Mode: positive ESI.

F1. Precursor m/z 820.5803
820.585 (100, C47H83NO8P+ (precursor)), 808.585 (63), 184.073 (46, C5H15NO4P+)
Interpretation: C47H83NO8P+; most likely C47H82NO8P as [M+H]+. No structure assigned. Confidence 0.90. Elutes at 391 s.

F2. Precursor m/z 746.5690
746.570 (100, C41H81NO8P+ (precursor)), 184.074 (23, C5H15NO4P+), 601.520 (11, C39H69O4+), 742.544 (9), 744.180 (1)
Interpretation: C41H81NO8P+; most likely C41H80NO8P as [M+H]+. No structure assigned. Confidence 0.83. Elutes at 395 s.

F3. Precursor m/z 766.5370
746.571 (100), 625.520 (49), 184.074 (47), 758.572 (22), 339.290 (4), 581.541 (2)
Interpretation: Ion formula C43H77NO8P+; adduct and structure open. Elutes at 395 s.

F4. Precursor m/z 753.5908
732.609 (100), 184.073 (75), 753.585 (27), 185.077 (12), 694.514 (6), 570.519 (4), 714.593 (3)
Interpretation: Tentative composition C43H82N2O6P+. Elutes at 400 s.

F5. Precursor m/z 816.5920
816.590 (100, C48H83NO7P+ (precursor)), 788.596 (70, C47H83NO6P+ (CO lost)), 758.568 (55), 782.567 (37), 184.073 (34, C5H15NO4P+), 729.482 (3, C43H70O7P+ (C5H13N lost)), 787.591 (2), 772.587 (2), 808.580 (2), 185.076 (2)
Interpretation: A weak lead: PC O-40:8, C48H82NO7P, [M+H]+. A better scan would help confirm this. Confidence 0.68. Elutes at 401 s.

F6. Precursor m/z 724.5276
724.528 (100, C41H75NO7P+ (precursor)), 361.275 (41, C23H37O3+), 364.263 (21), 583.509 (13, C39H67O3+), 484.283 (3, C25H43NO6P+), 279.268 (2), 706.516 (1), 203.179 (1), 266.284 (1), 269.226 (1), 722.215 (1)
Interpretation: A weak lead: PE O-36:5, C41H74NO7P, [M+H]+. Confidence 0.59. Elutes at 405 s.

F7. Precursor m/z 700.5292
700.528 (100, C39H75NO7P+ (precursor)), 337.275 (58, C21H37O3+), 364.262 (24), 559.508 (14, C37H67O3+), 460.282 (3, C23H43NO6P+), 279.269 (2), 266.285 (2), 682.514 (1)
Interpretation: A weak lead: PE O-34:3, C39H74NO7P, [M+H]+. Confidence 0.58. Elutes at 410 s.

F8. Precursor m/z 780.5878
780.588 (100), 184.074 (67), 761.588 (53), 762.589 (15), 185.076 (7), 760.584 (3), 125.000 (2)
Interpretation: Tentative composition C45H83NO7P+. Elutes at 414 s.

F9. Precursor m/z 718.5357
577.517 (100, C37H69O4+), 184.073 (36, C5H15NO4P+), 520.506 (23, C34H66NO2+), 264.269 (22, C18H34N+), 301.059 (7), 538.163 (7), 299.061 (5), 236.237 (5, C16H30N+), 505.111 (4), 521.135 (3), 538.523 (3), 300.058 (2), 265.252 (2), 282.278 (2), 252.265 (2), 167.054 (2)
Interpretation: Tentative composition C39H77NO8P+. Likely class: Glycerophospholipids. Confidence 0.81. Elutes at 415 s.

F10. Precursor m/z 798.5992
798.601 (100, C45H85NO8P+ (precursor)), 184.074 (26, C5H15NO4P+), 783.630 (21), 783.579 (14, C44H82NO8P+•), 758.570 (3, C42H81NO8P+ (C3H4 lost)), 771.608 (2), 724.496 (2), 600.503 (1), 770.600 (1), 784.582 (1), 782.567 (1)
Interpretation: Tentative composition C45H85NO8P+. Confidence 0.87. Elutes at 416 s.

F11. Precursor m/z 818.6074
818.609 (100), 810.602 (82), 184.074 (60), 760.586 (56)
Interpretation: Tentative composition C48H85NO7P+. A better scan would help confirm this. Elutes at 416 s.

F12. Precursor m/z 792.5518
651.535 (100, C43H71O4+), 184.073 (69, C5H15NO4P+), 790.046 (3)
Interpretation: Tentative composition C45H79NO8P+. Likely class: Glycerophospholipids. Confidence 0.88. Elutes at 418 s.

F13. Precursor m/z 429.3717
429.374 (100, C29H49O2+ (precursor)), 165.092 (54, C10H13O2+), 149.096 (14, C10H13O+), 163.113 (12), 177.093 (8), 69.072 (5), 175.111 (5, C12H15O+), 135.085 (5), 123.078 (4), 191.118 (4), 71.089 (4), 57.072 (4), 123.114 (3), 191.103 (3), 173.097 (3), 139.069 (3), 289.218 (3, C19H29O2+), 275.200 (3, C18H27O2+), 121.100 (3), 151.069 (2), 411.365 (2), 137.095 (1)
Interpretation: Ion formula C29H49O2+; adduct and structure open. A better scan would help confirm this. Confidence 0.94. Elutes at 420 s.
Structure candidates, most likely first: Cc1c(C)c2c(c(C)c1O)C=CC(C)(CCCC(C)CCCC(C)CCCC(C)C)O2 as [M+H]+ 0.10; Tocopherylquinone, CC1=C(C)C(=O)C(CCC(C)(O)CCCC(C)CCCC(C)CCCC(C)C)=C(C)C1=O as [M+H-H2O]+ 0.07; Cc1c(C)c2c(c(C)c1O)CCC(C)(CCCC(C)CCCC(C)CCCC(C)(C)O)O2 as [M+H-H2O]+ 0.03; 13-hydroxy-alpha-tocopherol, Cc1c(C)c2c(c(C)c1O)CCC(C)(CCCC(C)CCCC(C)CCCC(C)CO)O2 as [M+H-H2O]+ 0.03; not listed 0.77

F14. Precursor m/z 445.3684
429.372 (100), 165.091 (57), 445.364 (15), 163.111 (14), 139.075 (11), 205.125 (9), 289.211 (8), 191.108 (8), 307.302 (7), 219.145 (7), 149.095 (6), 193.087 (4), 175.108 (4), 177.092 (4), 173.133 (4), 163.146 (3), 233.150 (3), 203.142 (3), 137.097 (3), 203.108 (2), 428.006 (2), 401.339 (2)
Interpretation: Ion formula C29H49O3+; adduct and structure open. A better scan would help confirm this. Elutes at 420 s.

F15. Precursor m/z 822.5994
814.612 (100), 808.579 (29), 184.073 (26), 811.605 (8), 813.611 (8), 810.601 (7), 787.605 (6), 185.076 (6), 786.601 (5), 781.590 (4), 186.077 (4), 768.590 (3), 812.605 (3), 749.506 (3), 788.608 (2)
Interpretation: Tentative composition C47H85NO8P+. Elutes at 422 s.

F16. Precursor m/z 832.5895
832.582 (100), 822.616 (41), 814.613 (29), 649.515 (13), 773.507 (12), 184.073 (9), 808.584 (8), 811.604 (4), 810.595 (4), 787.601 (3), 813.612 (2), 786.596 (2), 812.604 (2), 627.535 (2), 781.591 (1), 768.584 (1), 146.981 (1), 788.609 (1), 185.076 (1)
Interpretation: Tentative composition C48H83NO8P+. Elutes at 422 s.

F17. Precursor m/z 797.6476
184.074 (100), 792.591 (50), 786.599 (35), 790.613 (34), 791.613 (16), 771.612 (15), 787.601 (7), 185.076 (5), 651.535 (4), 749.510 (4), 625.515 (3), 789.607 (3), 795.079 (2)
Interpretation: Lipid SM 41:3;O2 (C46H89N2O6P, [M+H]+); chains and positions are not fixed. Elutes at 430 s.

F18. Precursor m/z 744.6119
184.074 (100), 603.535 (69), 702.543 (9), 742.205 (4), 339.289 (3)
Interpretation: Ranked ion formulas (unconfirmed): C46H82NO6+ (score 0.24, explains 80%). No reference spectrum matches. Elutes at 435 s.

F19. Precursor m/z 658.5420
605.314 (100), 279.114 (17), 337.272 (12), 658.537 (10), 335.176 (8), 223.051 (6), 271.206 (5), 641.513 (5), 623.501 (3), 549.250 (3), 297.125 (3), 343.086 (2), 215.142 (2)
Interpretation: Tentative composition C41H72NO5+. A better scan would help confirm this. Some main peaks are unassigned, so the spectrum may be mixed. Elutes at 436 s.

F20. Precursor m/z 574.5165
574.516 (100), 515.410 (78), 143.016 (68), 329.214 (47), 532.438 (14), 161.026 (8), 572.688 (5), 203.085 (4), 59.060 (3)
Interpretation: Ion formula C35H69NNaO3+; adduct and structure open. This ion alone may not settle the call. Some main peaks are unassigned, so the spectrum may be mixed. Elutes at 441 s.

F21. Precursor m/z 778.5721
184.074 (100, C5H15NO4P+), 759.636 (73), 778.573 (60, C45H81NO7P+ (precursor)), 637.554 (14), 387.288 (11, C25H39O3+), 759.564 (4), 392.291 (4), 361.273 (3), 741.626 (3), 389.303 (2), 124.999 (2)
Interpretation: Tentative composition C45H81NO7P+. A better scan would help confirm this. Confidence 0.85. Elutes at 441 s.

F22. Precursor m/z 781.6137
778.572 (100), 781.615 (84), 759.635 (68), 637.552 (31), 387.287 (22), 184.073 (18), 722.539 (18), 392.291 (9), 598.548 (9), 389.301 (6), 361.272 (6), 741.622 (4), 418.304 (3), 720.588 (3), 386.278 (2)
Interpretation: Tentative composition C43H87N2NaO6P+. A better scan would help confirm this. Elutes at 441 s.

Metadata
Source: Homo sapiens
Study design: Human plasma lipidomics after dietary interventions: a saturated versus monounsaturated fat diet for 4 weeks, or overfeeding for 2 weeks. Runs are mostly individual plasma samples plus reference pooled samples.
Sample: material: plasma
Dataset: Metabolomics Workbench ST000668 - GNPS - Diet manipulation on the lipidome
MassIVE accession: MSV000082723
